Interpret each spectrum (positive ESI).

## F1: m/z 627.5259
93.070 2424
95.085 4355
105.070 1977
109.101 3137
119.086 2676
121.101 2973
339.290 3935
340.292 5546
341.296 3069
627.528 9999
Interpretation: Small ions: 121.101 C9H13+, 119.086 C9H11+, 109.101 C8H13+, 105.070 C8H9+, 95.085 C7H11+, 93.070 C7H9+. Retention 2718 s.

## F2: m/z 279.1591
149.023 9999 C8H5O3+ (loss of C8H18O)
204.258 766
205.135 736
208.991 865
221.974 732
Interpretation: Ion C16H23O4+, likely [M+H]+ of C16H22O4; structure open. Class: Benzene and substituted derivatives. Retention 2635 s.
Candidates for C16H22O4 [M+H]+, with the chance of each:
  Dibutyl phthalate, CCCCOC(=O)c1ccccc1C(=O)OCCCC: 0.30
  Diisobutyl phthalate, CC(C)COC(=O)c1ccccc1C(=O)OCC(C)C: 0.08
  Octyl hydrogen phthalate, CCCCCCCCOC(=O)c1ccccc1C(=O)O: 0.06
  2-Methyl butyl propyl phthalate, CCCOC(=O)c1ccccc1C(=O)OCC(C)CC: 0.03
  none of these: 0.53

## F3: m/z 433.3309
98.984 1006
123.117 144
149.023 9999 C8H5O3+
149.060 475 C9H9O2+
167.033 148
179.107 127
208.955 149
210.950 245
415.358 111
Interpretation: Ion C27H45O4+, likely [M+H]+ of C27H44O4; structure open. Class: Benzene and substituted derivatives. Retention 2689 s.
Candidates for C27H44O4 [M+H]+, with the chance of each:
  2-O-decyl 1-O-nonyl benzene-1,2-dicarboxylate, CCCCCCCCCCOC(=O)c1ccccc1C(=O)OCCCCCCCCC: 0.10
  none of these: 0.90

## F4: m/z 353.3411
95.085 2262 C7H11+
97.101 1611 C7H13+
109.101 2539 C8H13+
111.117 2313 C8H15+
123.117 3280 C9H15+
149.132 1901 C11H17+
191.180 1284 C14H23+ (loss of C9H22O2)
267.267 2235 C18H35O+ (loss of C5H10O)
285.279 9999 C18H37O2+ (loss of C5H8)
311.294 1484 C20H39O2+ (loss of C3H6)
Interpretation: Ion C23H45O2+, likely [M+H]+ of C23H44O2; structure open. Retention 2693 s.

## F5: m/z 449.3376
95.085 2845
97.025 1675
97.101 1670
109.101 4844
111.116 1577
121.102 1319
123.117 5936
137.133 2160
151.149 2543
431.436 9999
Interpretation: Small ions: 151.149 C11H19+, 137.133 C10H17+, 123.117 C9H15+, 121.102 C9H13+, 111.116 C8H15+, 109.101 C8H13+, 97.101 C7H13+, 95.085 C7H11+. Retention 2659 s.

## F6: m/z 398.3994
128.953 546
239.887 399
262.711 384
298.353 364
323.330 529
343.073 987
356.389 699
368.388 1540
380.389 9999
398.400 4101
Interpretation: Mass differences fit H2O to 380.389, CH2O to 368.388. Tentative formulas, best first: C25H52NO2+, score 0.94. Top candidate: [M+H]+ of C25H51NO2. Assuming C25H52NO2+: peaks explained: 380.389 C25H50NO+, 368.388 C24H50NO+, 356.389 C23H50NO+, 323.330 C22H43O+. Retention 2637 s.

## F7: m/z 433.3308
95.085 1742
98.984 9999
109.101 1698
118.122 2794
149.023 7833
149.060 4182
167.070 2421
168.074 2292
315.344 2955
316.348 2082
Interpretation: Ion formula probably C27H45O4+. Retention 2823 s.

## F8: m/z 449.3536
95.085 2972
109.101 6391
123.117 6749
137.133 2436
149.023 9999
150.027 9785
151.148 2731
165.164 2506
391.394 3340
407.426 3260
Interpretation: Small ions: 165.164 C12H21+, 151.148 C11H19+, 137.133 C10H17+, 123.117 C9H15+, 109.101 C8H13+, 95.085 C7H11+. Retention 2784 s.

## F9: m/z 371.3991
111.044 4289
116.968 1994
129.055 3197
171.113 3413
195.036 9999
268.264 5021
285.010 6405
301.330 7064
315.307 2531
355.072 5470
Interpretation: Small ions: 171.113 C8H15N2O2+, 111.044 C6H7O2+. Retention 2738 s.

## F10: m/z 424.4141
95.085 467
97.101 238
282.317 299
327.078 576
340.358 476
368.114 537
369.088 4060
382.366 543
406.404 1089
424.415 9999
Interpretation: Ion formula probably C27H54NO2+. Retention 2881 s.

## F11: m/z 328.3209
104.070 108
300.289 9999 C18H38NO2+ (loss of C2H4)
328.326 1079
Interpretation: Ion C20H42NO2+, likely [M+H]+ of C20H41NO2; structure open. Class: Carboxylic acids and derivatives. Retention 2814 s.

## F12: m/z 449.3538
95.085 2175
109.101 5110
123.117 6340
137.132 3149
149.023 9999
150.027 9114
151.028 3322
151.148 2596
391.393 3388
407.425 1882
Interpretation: Small ions: 151.148 C11H19+, 137.132 C10H17+, 123.117 C9H15+, 109.101 C8H13+, 95.085 C7H11+. Retention 2851 s.

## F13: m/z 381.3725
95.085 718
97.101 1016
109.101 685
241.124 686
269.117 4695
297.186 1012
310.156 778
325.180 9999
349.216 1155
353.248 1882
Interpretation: Small ions: 109.101 C8H13+, 97.101 C7H13+, 95.085 C7H11+. Retention 2642 s.

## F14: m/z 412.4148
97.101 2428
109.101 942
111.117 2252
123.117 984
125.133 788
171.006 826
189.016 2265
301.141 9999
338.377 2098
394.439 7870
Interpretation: Ion formula probably C26H54NO2+. This scan alone may not settle the call. Retention 2813 s.

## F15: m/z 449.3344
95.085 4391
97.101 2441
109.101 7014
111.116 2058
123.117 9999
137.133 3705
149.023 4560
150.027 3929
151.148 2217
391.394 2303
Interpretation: Small ions: 151.148 C11H19+, 137.133 C10H17+, 123.117 C9H15+, 111.116 C8H15+, 109.101 C8H13+, 97.101 C7H13+, 95.085 C7H11+. Retention 2720 s.

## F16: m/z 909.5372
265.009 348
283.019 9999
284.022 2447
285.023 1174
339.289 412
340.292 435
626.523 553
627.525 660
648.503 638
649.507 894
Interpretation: A weak lead: PI 38:5, C47H81O13P, [M+Na]+. What was isolated is the M+2 isotope of that ion. Retention 2737 s.

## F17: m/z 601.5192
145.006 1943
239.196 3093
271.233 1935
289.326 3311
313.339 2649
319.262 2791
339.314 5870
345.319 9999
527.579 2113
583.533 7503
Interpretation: The ion is C39H69O4+. This scan alone may not settle the call. Some main peaks are unassigned, so the spectrum may be mixed. Retention 2813 s.

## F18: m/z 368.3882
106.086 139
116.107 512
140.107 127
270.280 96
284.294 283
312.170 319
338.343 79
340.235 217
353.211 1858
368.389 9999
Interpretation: Small ions: 116.107 C6H14NO+, 106.086 C4H12NO2+. Retention 2758 s.

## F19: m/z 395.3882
95.085 3290 C7H11+
97.101 3528 C7H13+
109.101 9999 C8H13+
111.117 2524 C8H15+
121.101 2314 C9H13+
123.117 4491 C9H15+
125.096 2458 C8H13O+
149.133 4473 C11H17+
151.148 2919 C11H19+
339.195 6408
Interpretation: Ion C26H51O2+, likely [M+H]+ of C26H50O2; structure open. Retention 2668 s.

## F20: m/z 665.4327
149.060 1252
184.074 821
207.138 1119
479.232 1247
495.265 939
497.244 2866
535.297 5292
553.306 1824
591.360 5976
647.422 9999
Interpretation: Mass differences fit H2O to 647.422. Tentative formulas, best first: C31H61N4O11+, score 0.14; C43H57N2O4+, score 0.11. Retention 2853 s.

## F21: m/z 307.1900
112.132 175
121.104 155
149.023 9999 C8H5O3+ (loss of C10H22O)
150.189 187
235.771 174
251.047 2500
Interpretation: Ion C18H27O4+, likely [M+H]+ of C18H26O4; structure open. Class: Benzene and substituted derivatives. This scan alone may not settle the call. Retention 2771 s.
Candidates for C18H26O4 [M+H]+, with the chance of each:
  Dipentyl phthalate, CCCCCOC(=O)c1ccccc1C(=O)OCCCCC: 0.29
  Monoisodecyl phthalate, CC(C)CCCCCCCOC(=O)c1ccccc1C(=O)O: 0.03
  2-{[(6-ethyloctyl)oxy]carbonyl}benzoic acid, CCC(CC)CCCCCOC(=O)c1ccccc1C(=O)O: 0.03
  none of these: 0.65

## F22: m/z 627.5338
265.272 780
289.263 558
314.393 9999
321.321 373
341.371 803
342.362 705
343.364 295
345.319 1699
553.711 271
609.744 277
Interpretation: Ion formula probably C41H71O4+. This scan alone may not settle the call. Some main peaks are unassigned, so the spectrum may be mixed. Retention 2845 s.

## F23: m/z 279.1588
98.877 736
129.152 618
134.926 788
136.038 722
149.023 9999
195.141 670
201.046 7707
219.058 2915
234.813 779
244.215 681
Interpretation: The ion is C16H23O4+. This scan alone may not settle the call. Retention 2839 s.

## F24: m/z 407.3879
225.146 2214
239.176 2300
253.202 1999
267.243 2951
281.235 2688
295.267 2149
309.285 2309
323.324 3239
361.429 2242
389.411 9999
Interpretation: The ion is C27H51O2+. This scan alone may not settle the call. Some main peaks are unassigned, so the spectrum may be mixed. Retention 2869 s.

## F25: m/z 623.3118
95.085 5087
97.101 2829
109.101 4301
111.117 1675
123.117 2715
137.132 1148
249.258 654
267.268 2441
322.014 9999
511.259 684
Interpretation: Small ions: 137.132 C10H17+, 123.117 C9H15+, 111.117 C8H15+, 109.101 C8H13+, 97.101 C7H13+, 95.085 C7H11+. Retention 2803 s.

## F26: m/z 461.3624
95.084 228
109.101 285
123.116 456 C9H15+
149.023 9999 C8H5O3+
151.148 314
164.105 231
167.034 612 C8H7O4+
374.241 184
374.884 194
379.995 179
Interpretation: Tentatively 1-O-decyl 2-O-(9-methyldecyl) benzene-1,2-dicarboxylate, CCCCCCCCCCOC(=O)c1ccccc1C(=O)OCCCCCCCCC(C)C or a related isomer (C29H48O4, [M+H]+). Class: Benzene and substituted derivatives. Retention 2888 s.
Candidates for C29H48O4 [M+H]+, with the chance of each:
  1-O-decyl 2-O-undecyl benzene-1,2-dicarboxylate, CCCCCCCCCCCOC(=O)c1ccccc1C(=O)OCCCCCCCCCC: 0.25
  CCCCCCCCCCCCCCOC(=O)c1ccccc1C(=O)OC(C(C)C)C(C)C: 0.04
  2-O-heptan-2-yl 1-O-tetradecyl benzene-1,2-dicarboxylate, CCCCCCCCCCCCCCOC(=O)c1ccccc1C(=O)OC(C)CCCCC: 0.03
  1-O-decyl 2-O-(9-methyldecyl) benzene-1,2-dicarboxylate, CCCCCCCCCCOC(=O)c1ccccc1C(=O)OCCCCCCCCC(C)C: 0.03
  none of these: 0.65

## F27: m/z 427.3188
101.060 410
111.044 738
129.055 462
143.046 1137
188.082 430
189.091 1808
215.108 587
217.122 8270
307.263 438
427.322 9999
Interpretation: Small ions: 111.044 C6H7O2+. Tentative formulas, best first: C28H43O3+, score 0.14; C26H44NaO3+, score 0.10. Retention 2595 s.

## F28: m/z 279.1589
118.123 691
149.023 9999 C8H5O3+ (loss of C8H18O)
161.842 800
201.046 1859
219.056 1221
Interpretation: Ion C16H23O4+, likely [M+H]+ of C16H22O4; structure open. Class: Benzene and substituted derivatives. This scan alone may not settle the call. Retention 2703 s.
Candidates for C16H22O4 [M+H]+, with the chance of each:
  Diisobutyl phthalate, CC(C)COC(=O)c1ccccc1C(=O)OCC(C)C: 0.30
  Octyl hydrogen phthalate, CCCCCCCCOC(=O)c1ccccc1C(=O)O: 0.06
  Dibutyl phthalate, CCCCOC(=O)c1ccccc1C(=O)OCCCC: 0.05
  none of these: 0.59

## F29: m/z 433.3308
98.984 2293
109.101 290
118.123 340
123.117 251
149.023 9999 C8H5O3+
165.165 169
208.954 324
210.950 422
315.346 210
377.037 188
Interpretation: Ion formula probably C27H45O4+. Retention 2753 s.
Candidates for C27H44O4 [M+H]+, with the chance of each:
  2-O-decyl 1-O-nonyl benzene-1,2-dicarboxylate, CCCCCCCCCCOC(=O)c1ccccc1C(=O)OCCCCCCCCC: 0.16
  none of these: 0.84

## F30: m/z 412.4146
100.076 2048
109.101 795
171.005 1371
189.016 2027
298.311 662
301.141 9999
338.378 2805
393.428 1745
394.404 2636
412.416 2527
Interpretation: Mass differences fit H2O to 394.404. Small ions: 109.101 C8H13+, 100.076 C5H10NO+. Retention 2879 s.

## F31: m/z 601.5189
95.085 4753 C7H11+
97.101 1300 C7H13+
109.101 2773 C8H13+
121.101 2612 C9H13+
123.117 1964 C9H15+
135.117 2178 C10H15+
149.133 1366 C11H17+
263.237 1421 C18H31O+
265.253 1911 C18H33O+
601.519 9999 C39H69O4+ (precursor)
Interpretation: Ion C39H69O4+, likely [M+H-H2O]+ of C39H70O5; structure open. Retention 2745 s.

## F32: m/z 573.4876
93.070 2228 C7H9+
95.085 5190 C7H11+
97.101 2510 C7H13+
109.101 4148 C8H13+
121.101 2221 C9H13+
123.117 3269 C9H15+
131.085 1991 C10H11+
135.118 1859 C10H15+
363.172 4909
573.485 9999 C37H65O4+ (precursor)
Interpretation: Ion formula probably C37H65O4+. Retention 2641 s.

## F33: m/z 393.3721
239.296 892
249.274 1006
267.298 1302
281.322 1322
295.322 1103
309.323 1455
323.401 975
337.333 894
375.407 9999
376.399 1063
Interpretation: Ion formula probably C26H49O2+. This scan alone may not settle the call. Some main peaks are unassigned, so the spectrum may be mixed. Retention 2684 s.

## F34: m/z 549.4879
95.085 4414 C7H11+
97.101 1886 C7H13+
109.101 3720 C8H13+
121.101 3672 C9H13+
123.117 1476 C9H15+
135.117 2644 C10H15+
149.132 1449 C11H17+
219.211 1516 C16H27+
313.276 1319
549.489 9999 C35H65O4+ (precursor)
Interpretation: Ion C35H65O4+, likely [M+H-H2O]+ of C35H66O5; structure open. Retention 2633 s.

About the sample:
Species: Homo sapiens
Acquired on: LTQ Orbitrap Velos
This injection: time: 0 h; treatment: icMERS-CoV infection; method: lipidomics LC-MS/MS, positive mode, HSS T3, LTQ Orbitrap Velos; material: primary lung fibroblasts
Project: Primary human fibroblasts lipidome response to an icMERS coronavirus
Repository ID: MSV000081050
